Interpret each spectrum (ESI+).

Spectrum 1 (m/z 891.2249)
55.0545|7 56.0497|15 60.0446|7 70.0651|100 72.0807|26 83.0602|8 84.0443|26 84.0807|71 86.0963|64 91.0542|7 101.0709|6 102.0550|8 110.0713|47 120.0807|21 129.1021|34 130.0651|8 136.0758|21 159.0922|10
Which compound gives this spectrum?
Low-mass fragments fit 159.0922 C10H11N2+, 136.0758 C8H10NO+, 130.0651 C9H8N+, 129.1021 C6H13N2O+, 120.0807 C8H10N+, 110.0713 C5H8N3+, 102.0550 C4H8NO2+, 101.0709 C4H9N2O+, 91.0542 C7H7+, 86.0963 C5H12N+, 84.0807 C5H10N+, 84.0443 C4H6NO+, 83.0602 C4H7N2+, 72.0807 C4H10N+, 70.0651 C4H8N+, 60.0446 C2H6NO+, 56.0497 C3H6N+, 55.0545 C4H7+. Commonly read as 136.0758 (tyrosine immonium), 120.0807 (phenylalanine immonium), 110.0713 (histidine immonium), though other structures fit. Elutes at 4.9 min.

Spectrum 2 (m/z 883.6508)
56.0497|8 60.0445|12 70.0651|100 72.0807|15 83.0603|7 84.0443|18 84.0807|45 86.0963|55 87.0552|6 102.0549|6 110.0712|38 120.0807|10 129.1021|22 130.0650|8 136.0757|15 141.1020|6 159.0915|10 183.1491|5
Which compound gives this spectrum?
Low-mass fragments fit 159.0915 C10H11N2+, 141.1020 C7H13N2O+, 136.0757 C8H10NO+, 130.0650 C9H8N+, 129.1021 C6H13N2O+, 120.0807 C8H10N+, 110.0712 C5H8N3+, 102.0549 C4H8NO2+, 87.0552 C3H7N2O+, 86.0963 C5H12N+, 84.0807 C5H10N+, 84.0443 C4H6NO+, 83.0603 C4H7N2+, 72.0807 C4H10N+, 70.0651 C4H8N+, 60.0445 C2H6NO+, 56.0497 C3H6N+. Commonly read as 136.0757 (tyrosine immonium), 110.0712 (histidine immonium), 86.0963 (leucine or isoleucine immonium), though other structures fit. Elutes at 4.9 min.

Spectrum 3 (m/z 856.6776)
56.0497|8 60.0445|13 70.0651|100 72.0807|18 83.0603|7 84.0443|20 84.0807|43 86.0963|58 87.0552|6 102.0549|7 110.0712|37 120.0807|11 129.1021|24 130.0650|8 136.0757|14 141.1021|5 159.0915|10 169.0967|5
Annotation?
Low-mass fragments fit 159.0915 C10H11N2+, 136.0757 C8H10NO+, 130.0650 C9H8N+, 129.1021 C6H13N2O+, 120.0807 C8H10N+, 110.0712 C5H8N3+, 102.0549 C4H8NO2+, 87.0552 C3H7N2O+, 86.0963 C5H12N+, 84.0807 C5H10N+, 84.0443 C4H6NO+, 83.0603 C4H7N2+, 72.0807 C4H10N+, 70.0651 C4H8N+, 60.0445 C2H6NO+, 56.0497 C3H6N+. Commonly read as 110.0712 (histidine immonium), 86.0963 (leucine or isoleucine immonium), 84.0807 (lysine or pipecolate immonium), though other structures fit. Elutes at 4.9 min.

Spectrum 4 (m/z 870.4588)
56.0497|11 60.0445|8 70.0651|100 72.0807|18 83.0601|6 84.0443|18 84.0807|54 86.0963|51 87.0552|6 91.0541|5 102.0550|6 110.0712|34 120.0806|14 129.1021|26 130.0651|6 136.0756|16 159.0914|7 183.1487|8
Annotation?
Low-mass fragments fit 159.0914 C10H11N2+, 136.0756 C8H10NO+, 130.0651 C9H8N+, 129.1021 C6H13N2O+, 120.0806 C8H10N+, 110.0712 C5H8N3+, 102.0550 C4H8NO2+, 91.0541 C7H7+, 87.0552 C3H7N2O+, 86.0963 C5H12N+, 84.0807 C5H10N+, 84.0443 C4H6NO+, 83.0601 C4H7N2+, 72.0807 C4H10N+, 70.0651 C4H8N+, 60.0445 C2H6NO+, 56.0497 C3H6N+. Commonly read as 136.0756 (tyrosine immonium), 110.0712 (histidine immonium), 86.0963 (leucine or isoleucine immonium), though other structures fit. Elutes at 4.9 min.

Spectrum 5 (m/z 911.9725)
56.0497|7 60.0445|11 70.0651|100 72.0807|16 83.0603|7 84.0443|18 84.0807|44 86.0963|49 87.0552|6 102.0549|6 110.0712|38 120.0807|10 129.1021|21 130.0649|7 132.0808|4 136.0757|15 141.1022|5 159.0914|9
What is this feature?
Low-mass fragments fit 159.0914 C10H11N2+, 136.0757 C8H10NO+, 130.0649 C9H8N+, 129.1021 C6H13N2O+, 120.0807 C8H10N+, 110.0712 C5H8N3+, 102.0549 C4H8NO2+, 87.0552 C3H7N2O+, 86.0963 C5H12N+, 84.0807 C5H10N+, 84.0443 C4H6NO+, 83.0603 C4H7N2+, 72.0807 C4H10N+, 70.0651 C4H8N+, 60.0445 C2H6NO+, 56.0497 C3H6N+. Commonly read as 110.0712 (histidine immonium), 86.0963 (leucine or isoleucine immonium), 84.0807 (lysine or pipecolate immonium), though other structures fit. Elutes at 4.9 min.

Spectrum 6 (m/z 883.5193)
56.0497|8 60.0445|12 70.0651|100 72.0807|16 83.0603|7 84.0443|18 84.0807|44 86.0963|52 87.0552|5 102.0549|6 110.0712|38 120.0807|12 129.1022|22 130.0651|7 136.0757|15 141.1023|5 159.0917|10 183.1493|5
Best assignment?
Low-mass fragments fit 159.0917 C10H11N2+, 136.0757 C8H10NO+, 130.0651 C9H8N+, 129.1022 C6H13N2O+, 120.0807 C8H10N+, 110.0712 C5H8N3+, 102.0549 C4H8NO2+, 87.0552 C3H7N2O+, 86.0963 C5H12N+, 84.0807 C5H10N+, 84.0443 C4H6NO+, 83.0603 C4H7N2+, 72.0807 C4H10N+, 70.0651 C4H8N+, 60.0445 C2H6NO+, 56.0497 C3H6N+. Commonly read as 110.0712 (histidine immonium), 86.0963 (leucine or isoleucine immonium), 84.0807 (lysine or pipecolate immonium), though other structures fit. Elutes at 4.9 min.

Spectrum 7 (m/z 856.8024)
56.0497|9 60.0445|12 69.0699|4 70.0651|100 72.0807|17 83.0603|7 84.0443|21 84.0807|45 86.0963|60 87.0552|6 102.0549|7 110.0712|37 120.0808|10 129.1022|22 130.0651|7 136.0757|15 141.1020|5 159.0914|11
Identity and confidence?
Low-mass fragments fit 159.0914 C10H11N2+, 136.0757 C8H10NO+, 130.0651 C9H8N+, 129.1022 C6H13N2O+, 120.0808 C8H10N+, 110.0712 C5H8N3+, 102.0549 C4H8NO2+, 87.0552 C3H7N2O+, 86.0963 C5H12N+, 84.0807 C5H10N+, 84.0443 C4H6NO+, 83.0603 C4H7N2+, 72.0807 C4H10N+, 70.0651 C4H8N+, 60.0445 C2H6NO+, 56.0497 C3H6N+. Commonly read as 136.0757 (tyrosine immonium), 110.0712 (histidine immonium), 86.0963 (leucine or isoleucine immonium), though other structures fit. Elutes at 4.9 min.

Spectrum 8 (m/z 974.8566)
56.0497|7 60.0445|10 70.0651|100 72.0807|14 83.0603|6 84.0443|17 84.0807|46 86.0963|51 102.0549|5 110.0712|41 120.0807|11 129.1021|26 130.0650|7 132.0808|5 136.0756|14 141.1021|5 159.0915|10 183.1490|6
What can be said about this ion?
Low-mass fragments fit 159.0915 C10H11N2+, 141.1021 C7H13N2O+, 136.0756 C8H10NO+, 130.0650 C9H8N+, 129.1021 C6H13N2O+, 120.0807 C8H10N+, 110.0712 C5H8N3+, 86.0963 C5H12N+, 84.0807 C5H10N+, 84.0443 C4H6NO+, 83.0603 C4H7N2+, 72.0807 C4H10N+, 70.0651 C4H8N+, 60.0445 C2H6NO+, 56.0497 C3H6N+. Commonly read as 110.0712 (histidine immonium), 86.0963 (leucine or isoleucine immonium), 84.0807 (lysine or pipecolate immonium), though other structures fit. Elutes at 4.9 min.

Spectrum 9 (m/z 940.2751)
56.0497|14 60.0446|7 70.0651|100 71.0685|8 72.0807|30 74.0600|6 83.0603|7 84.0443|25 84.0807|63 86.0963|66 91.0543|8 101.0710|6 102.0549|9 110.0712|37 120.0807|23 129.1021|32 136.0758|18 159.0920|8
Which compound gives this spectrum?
Low-mass fragments fit 159.0920 C10H11N2+, 136.0758 C8H10NO+, 129.1021 C6H13N2O+, 120.0807 C8H10N+, 110.0712 C5H8N3+, 102.0549 C4H8NO2+, 101.0710 C4H9N2O+, 91.0543 C7H7+, 86.0963 C5H12N+, 84.0807 C5H10N+, 84.0443 C4H6NO+, 83.0603 C4H7N2+, 74.0600 C3H8NO+, 72.0807 C4H10N+, 70.0651 C4H8N+, 60.0446 C2H6NO+, 56.0497 C3H6N+. Commonly read as 136.0758 (tyrosine immonium), 120.0807 (phenylalanine immonium), 110.0712 (histidine immonium), though other structures fit. Elutes at 4.9 min.

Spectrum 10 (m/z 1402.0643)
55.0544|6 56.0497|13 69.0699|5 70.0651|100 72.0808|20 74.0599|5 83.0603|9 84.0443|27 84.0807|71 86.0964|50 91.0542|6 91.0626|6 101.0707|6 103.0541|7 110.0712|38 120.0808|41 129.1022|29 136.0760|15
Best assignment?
Low-mass fragments fit 136.0760 C8H10NO+, 129.1022 C6H13N2O+, 120.0808 C8H10N+, 110.0712 C5H8N3+, 103.0541 C8H7+, 101.0707 C4H9N2O+, 91.0542 C7H7+, 86.0964 C5H12N+, 84.0807 C5H10N+, 84.0443 C4H6NO+, 83.0603 C4H7N2+, 74.0599 C3H8NO+, 72.0808 C4H10N+, 70.0651 C4H8N+, 69.0699 C5H9+, 56.0497 C3H6N+, 55.0544 C4H7+. Commonly read as 136.0760 (tyrosine immonium), 120.0808 (phenylalanine immonium), 110.0712 (histidine immonium), though other structures fit. Elutes at 4.9 min.

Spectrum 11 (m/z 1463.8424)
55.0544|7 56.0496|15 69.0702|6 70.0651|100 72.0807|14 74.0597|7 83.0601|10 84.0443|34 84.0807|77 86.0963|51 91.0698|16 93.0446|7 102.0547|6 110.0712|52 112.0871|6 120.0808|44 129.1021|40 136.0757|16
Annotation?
Likely formula C36H57N7O9 ([2M+H]+, ion C72H115N14O18+). This ion alone may not settle the call. Elutes at 4.9 min.
Peaks:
55.0544 C4H7+
56.0496 C3H6N+
69.0702 C5H9+
70.0651 C4H8N+
72.0807 C4H10N+
74.0597 C3H8NO+
83.0601 C4H7N2+
84.0443 C4H6NO+
84.0807 C5H10N+
86.0963 C5H12N+
93.0446 C5H5N2+
102.0547 C4H8NO2+
110.0712 C5H8N3+
112.0871 C5H10N3+
120.0808 C8H10N+
129.1021 C6H13N2O+
136.0757 C8H10NO+

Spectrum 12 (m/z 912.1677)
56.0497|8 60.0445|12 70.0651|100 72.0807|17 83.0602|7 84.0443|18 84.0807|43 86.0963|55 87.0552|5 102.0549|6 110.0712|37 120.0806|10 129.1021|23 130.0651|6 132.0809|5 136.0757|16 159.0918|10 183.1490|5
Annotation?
Low-mass fragments fit 159.0918 C10H11N2+, 136.0757 C8H10NO+, 130.0651 C9H8N+, 129.1021 C6H13N2O+, 120.0806 C8H10N+, 110.0712 C5H8N3+, 102.0549 C4H8NO2+, 87.0552 C3H7N2O+, 86.0963 C5H12N+, 84.0807 C5H10N+, 84.0443 C4H6NO+, 83.0602 C4H7N2+, 72.0807 C4H10N+, 70.0651 C4H8N+, 60.0445 C2H6NO+, 56.0497 C3H6N+. Commonly read as 136.0757 (tyrosine immonium), 110.0712 (histidine immonium), 86.0963 (leucine or isoleucine immonium), though other structures fit. Elutes at 4.9 min.

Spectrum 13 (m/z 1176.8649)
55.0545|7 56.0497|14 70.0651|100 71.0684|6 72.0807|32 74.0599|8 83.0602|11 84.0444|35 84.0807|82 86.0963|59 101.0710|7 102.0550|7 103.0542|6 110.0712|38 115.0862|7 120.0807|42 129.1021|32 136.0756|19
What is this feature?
Low-mass fragments fit 136.0756 C8H10NO+, 129.1021 C6H13N2O+, 120.0807 C8H10N+, 115.0862 C5H11N2O+, 110.0712 C5H8N3+, 103.0542 C8H7+, 102.0550 C4H8NO2+, 101.0710 C4H9N2O+, 86.0963 C5H12N+, 84.0807 C5H10N+, 84.0444 C4H6NO+, 83.0602 C4H7N2+, 74.0599 C3H8NO+, 72.0807 C4H10N+, 70.0651 C4H8N+, 56.0497 C3H6N+, 55.0545 C4H7+. Commonly read as 136.0756 (tyrosine immonium), 120.0807 (phenylalanine immonium), 110.0712 (histidine immonium), though other structures fit. Elutes at 4.9 min.

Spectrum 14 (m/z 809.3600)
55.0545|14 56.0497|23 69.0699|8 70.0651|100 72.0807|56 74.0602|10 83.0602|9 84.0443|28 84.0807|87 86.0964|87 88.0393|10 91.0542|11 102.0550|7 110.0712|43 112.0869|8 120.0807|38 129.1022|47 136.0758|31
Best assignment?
Low-mass fragments fit 136.0758 C8H10NO+, 129.1022 C6H13N2O+, 120.0807 C8H10N+, 112.0869 C5H10N3+, 110.0712 C5H8N3+, 102.0550 C4H8NO2+, 91.0542 C7H7+, 88.0393 C3H6NO2+, 86.0964 C5H12N+, 84.0807 C5H10N+, 84.0443 C4H6NO+, 83.0602 C4H7N2+, 74.0602 C3H8NO+, 72.0807 C4H10N+, 70.0651 C4H8N+, 69.0699 C5H9+, 56.0497 C3H6N+, 55.0545 C4H7+. Commonly read as 136.0758 (tyrosine immonium), 120.0807 (phenylalanine immonium), 110.0712 (histidine immonium), though other structures fit. Elutes at 4.9 min.

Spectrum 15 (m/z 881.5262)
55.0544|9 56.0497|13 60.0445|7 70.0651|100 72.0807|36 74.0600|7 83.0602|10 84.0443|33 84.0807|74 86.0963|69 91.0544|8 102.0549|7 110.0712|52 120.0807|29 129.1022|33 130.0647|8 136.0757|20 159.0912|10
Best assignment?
Low-mass fragments fit 159.0912 C10H11N2+, 136.0757 C8H10NO+, 130.0647 C9H8N+, 129.1022 C6H13N2O+, 120.0807 C8H10N+, 110.0712 C5H8N3+, 102.0549 C4H8NO2+, 91.0544 C7H7+, 86.0963 C5H12N+, 84.0807 C5H10N+, 84.0443 C4H6NO+, 83.0602 C4H7N2+, 74.0600 C3H8NO+, 72.0807 C4H10N+, 70.0651 C4H8N+, 60.0445 C2H6NO+, 56.0497 C3H6N+, 55.0544 C4H7+. Commonly read as 136.0757 (tyrosine immonium), 120.0807 (phenylalanine immonium), 110.0712 (histidine immonium), though other structures fit. Elutes at 4.9 min.

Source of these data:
Species: Mus musculus
Mass spectrometer: Q Exactive
This injection: extract: 70% methanol; material: cecum
Title: BAAT knockout mouse metabolome
MassIVE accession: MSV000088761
